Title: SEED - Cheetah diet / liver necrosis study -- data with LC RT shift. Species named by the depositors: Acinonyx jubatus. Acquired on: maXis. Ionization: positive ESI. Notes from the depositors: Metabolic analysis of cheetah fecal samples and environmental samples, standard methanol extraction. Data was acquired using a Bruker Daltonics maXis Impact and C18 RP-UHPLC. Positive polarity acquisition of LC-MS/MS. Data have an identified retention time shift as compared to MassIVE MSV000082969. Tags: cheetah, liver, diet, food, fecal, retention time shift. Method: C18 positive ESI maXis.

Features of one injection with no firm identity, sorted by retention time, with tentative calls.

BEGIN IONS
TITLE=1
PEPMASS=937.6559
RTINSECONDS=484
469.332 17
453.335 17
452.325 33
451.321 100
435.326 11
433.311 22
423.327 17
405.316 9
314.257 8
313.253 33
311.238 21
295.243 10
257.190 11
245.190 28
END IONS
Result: Ion formula probably C60H89O8+. (p = 0.69).
Peak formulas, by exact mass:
- 245.190 = C17H25O+
- 257.190 = C18H25O+
- 295.243 = C22H31+
- 311.238 = C22H31O+
- 313.253 = C22H33O+
- 405.316 = C29H41O+
- 423.327 = C29H43O2+
- 433.311 = C30H41O2+
- 435.326 = C30H43O2+
- 451.321 = C30H43O3+
- 453.335 = C30H45O3+
- 469.332 = C30H45O4+

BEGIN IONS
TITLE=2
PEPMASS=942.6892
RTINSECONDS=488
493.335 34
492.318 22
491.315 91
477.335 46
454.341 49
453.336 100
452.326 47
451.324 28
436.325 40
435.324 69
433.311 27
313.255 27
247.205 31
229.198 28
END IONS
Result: Ion formula probably C60H93O8+. The selected precursor is its M+1 isotope peak.

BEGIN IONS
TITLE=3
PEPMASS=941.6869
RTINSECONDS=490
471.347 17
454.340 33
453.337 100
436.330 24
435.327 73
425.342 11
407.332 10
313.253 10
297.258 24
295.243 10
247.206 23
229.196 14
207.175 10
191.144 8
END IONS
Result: Ion formula probably C60H93O8+. (p = 0.89).
Peak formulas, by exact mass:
- 191.144 = C13H19O+
- 207.175 = C14H23O+
- 229.196 = C17H25+
- 247.206 = C17H27O+
- 295.243 = C22H31+
- 297.258 = C22H33+
- 313.253 = C22H33O+
- 407.332 = C29H43O+
- 425.342 = C29H45O2+
- 435.327 = C30H43O2+
- 453.337 = C30H45O3+
- 471.347 = C30H47O4+

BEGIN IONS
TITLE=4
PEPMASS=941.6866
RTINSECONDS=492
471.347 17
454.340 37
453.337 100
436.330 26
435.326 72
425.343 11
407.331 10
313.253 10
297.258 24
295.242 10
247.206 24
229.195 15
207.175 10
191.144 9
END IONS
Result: Ion formula probably C60H93O8+. (p = 0.89).
Peak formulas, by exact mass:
- 191.144 = C13H19O+
- 207.175 = C14H23O+
- 229.195 = C17H25+
- 247.206 = C17H27O+
- 295.242 = C22H31+
- 297.258 = C22H33+
- 313.253 = C22H33O+
- 407.331 = C29H43O+
- 425.343 = C29H45O2+
- 435.326 = C30H43O2+
- 453.337 = C30H45O3+
- 471.347 = C30H47O4+

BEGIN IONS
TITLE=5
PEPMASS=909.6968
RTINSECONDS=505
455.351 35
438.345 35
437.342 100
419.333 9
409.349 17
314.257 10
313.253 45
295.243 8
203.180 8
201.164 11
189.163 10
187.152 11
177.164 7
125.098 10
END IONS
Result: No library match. Formula: undetermined.

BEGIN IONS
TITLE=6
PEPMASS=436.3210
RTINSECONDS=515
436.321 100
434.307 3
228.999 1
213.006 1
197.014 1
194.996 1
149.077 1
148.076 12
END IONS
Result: Ion formula probably C29H42NO2+. (p = 0.53).
Peak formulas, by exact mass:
- 148.076 = C9H10NO+
- 436.321 = C29H42NO2+ precursor

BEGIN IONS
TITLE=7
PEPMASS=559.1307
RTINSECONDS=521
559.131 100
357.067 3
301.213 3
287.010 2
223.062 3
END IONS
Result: Likely siloxane background ion. This scan alone may not settle the call. (p = 0.93)

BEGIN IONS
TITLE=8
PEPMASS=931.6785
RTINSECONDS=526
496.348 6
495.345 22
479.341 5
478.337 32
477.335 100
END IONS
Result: Ion formula probably C60H92NaO6+. This ion alone may not settle the call. (p = 0.70).
Peak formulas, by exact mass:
- 495.345 = C30H48NaO4+

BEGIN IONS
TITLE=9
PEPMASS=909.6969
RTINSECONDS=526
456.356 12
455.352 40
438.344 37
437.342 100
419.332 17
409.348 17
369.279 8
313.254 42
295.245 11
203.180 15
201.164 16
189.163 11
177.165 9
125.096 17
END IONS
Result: Ion formula probably C60H93O6+. (p = 0.72).
Peak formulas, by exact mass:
- 125.096 = C8H13O+
- 177.165 = C13H21+
- 189.163 = C14H21+
- 201.164 = C15H21+
- 203.180 = C15H23+
- 313.254 = C22H33O+
- 369.279 = C25H37O2+
- 409.348 = C29H45O+
- 419.332 = C30H43O+
- 437.342 = C30H45O2+
- 455.352 = C30H47O3+

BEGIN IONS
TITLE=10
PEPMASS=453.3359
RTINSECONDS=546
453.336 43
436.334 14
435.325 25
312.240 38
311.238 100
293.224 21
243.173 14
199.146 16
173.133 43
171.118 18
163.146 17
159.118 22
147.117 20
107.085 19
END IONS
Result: C30H45O3+; most likely C30H44O3 as [M+H]+. No structure assigned. Class: Prenol lipids. (p = 0.80).
Structure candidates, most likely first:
- CC(=CCCC(CO)C1CCC2(C)C3=C(CCC12C)C1(C)CCC(=O)C(C)(C)C1CC3)C(=O)O as [M+H-H2O]+, p=9%
- CC(=CC=CC(C)C1CCC2(C)C3CCC4C(C)(C)C(=O)CCC45CC35CCC12C)C(=O)O as [M+H]+, p=7%
- Ganodermalactone X, CC1=CCC(C(C)C2CCC3(C)C4=C(CCC23C)C2(C)CCC(=O)C(C)(C)C2CC4)OC1=O as [M+H]+, p=7%
- none of these, p=77%
Peak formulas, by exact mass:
- 107.085 = C8H11+
- 147.117 = C11H15+
- 171.118 = C13H15+
- 173.133 = C13H17+
- 311.238 = C22H31O+
- 435.325 = C30H43O2+ (loss of H2O)
- 436.334 = C30H44O2+•
- 453.336 = C30H45O3+ precursor

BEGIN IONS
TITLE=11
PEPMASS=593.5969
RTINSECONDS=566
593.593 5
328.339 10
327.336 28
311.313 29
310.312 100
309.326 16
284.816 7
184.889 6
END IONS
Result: [M+H]+ of C38H76N2O2; probably CCCCCCCCCCCCCCCCCC(=O)NCCNC(=O)CCCCCCCCCCCCCCCCC or a near isomer. Class: Fatty Acyls. (p = 0.75).
Structure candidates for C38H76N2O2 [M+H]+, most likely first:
- CCCCCCCCCCCCCCCCCC(=O)NCCNC(=O)CCCCCCCCCCCCCCCCC, p=75%
- none of these, p=25%
Peak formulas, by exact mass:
- 309.326 = C20H41N2+
- 310.312 = C20H40NO+
- 327.336 = C20H43N2O+
- 593.593 = C38H77N2O2+ precursor

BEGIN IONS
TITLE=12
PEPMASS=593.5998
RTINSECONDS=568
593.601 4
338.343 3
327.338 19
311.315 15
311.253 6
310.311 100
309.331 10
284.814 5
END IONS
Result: [M+H]+ of C38H76N2O2; probably CCCCCCCCCCCCCCCCCC(=O)NCCNC(=O)CCCCCCCCCCCCCCCCC or a near isomer. Class: Fatty Acyls. (p = 0.75).
Structure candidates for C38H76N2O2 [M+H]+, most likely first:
- CCCCCCCCCCCCCCCCCC(=O)NCCNC(=O)CCCCCCCCCCCCCCCCC, p=75%
- none of these, p=25%
Peak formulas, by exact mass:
- 310.311 = C20H40NO+
- 327.338 = C20H43N2O+
- 593.601 = C38H77N2O2+ precursor

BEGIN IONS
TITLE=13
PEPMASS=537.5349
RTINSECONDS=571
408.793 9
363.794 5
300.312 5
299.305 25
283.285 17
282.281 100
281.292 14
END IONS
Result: [M+H]+ of C34H68N2O2; a weak lead is N-[2-(hexadecanoylamino)ethyl]hexadecanamide, CCCCCCCCCCCCCCCC(=O)NCCNC(=O)CCCCCCCCCCCCCCC or something close to it. Class: Fatty Acyls. This scan alone may not settle the call. (p = 0.53).
Structure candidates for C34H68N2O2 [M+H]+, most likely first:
- N-[2-(hexadecanoylamino)ethyl]hexadecanamide, CCCCCCCCCCCCCCCC(=O)NCCNC(=O)CCCCCCCCCCCCCCC, p=53%
- none of these, p=47%
Peak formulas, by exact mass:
- 282.281 = C18H36NO+

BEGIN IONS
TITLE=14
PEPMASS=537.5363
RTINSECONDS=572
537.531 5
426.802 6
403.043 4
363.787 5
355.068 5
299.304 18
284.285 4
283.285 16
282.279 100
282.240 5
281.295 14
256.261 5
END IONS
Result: [M+H]+ of C34H68N2O2; a weak lead is N-[2-(hexadecanoylamino)ethyl]hexadecanamide, CCCCCCCCCCCCCCCC(=O)NCCNC(=O)CCCCCCCCCCCCCCC or something close to it. Class: Fatty Acyls. This scan alone may not settle the call. (p = 0.52).
Structure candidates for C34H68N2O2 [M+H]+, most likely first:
- N-[2-(hexadecanoylamino)ethyl]hexadecanamide, CCCCCCCCCCCCCCCC(=O)NCCNC(=O)CCCCCCCCCCCCCCC, p=52%
- none of these, p=48%
Peak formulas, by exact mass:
- 281.295 = C18H37N2+
- 282.279 = C18H36NO+
- 537.531 = C34H69N2O2+ precursor

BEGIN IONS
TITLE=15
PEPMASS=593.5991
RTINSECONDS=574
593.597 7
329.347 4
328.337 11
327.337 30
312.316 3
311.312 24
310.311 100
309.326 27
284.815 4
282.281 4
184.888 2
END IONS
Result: [M+H]+ of C38H76N2O2; probably CCCCCCCCCCCCCCCCCC(=O)NCCNC(=O)CCCCCCCCCCCCCCCCC or a near isomer. Class: Fatty Acyls. (p = 0.75).
Structure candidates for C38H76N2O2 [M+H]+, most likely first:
- CCCCCCCCCCCCCCCCCC(=O)NCCNC(=O)CCCCCCCCCCCCCCCCC, p=75%
- none of these, p=25%
Peak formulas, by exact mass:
- 309.326 = C20H41N2+
- 310.311 = C20H40NO+
- 327.337 = C20H43N2O+
- 593.597 = C38H77N2O2+ precursor
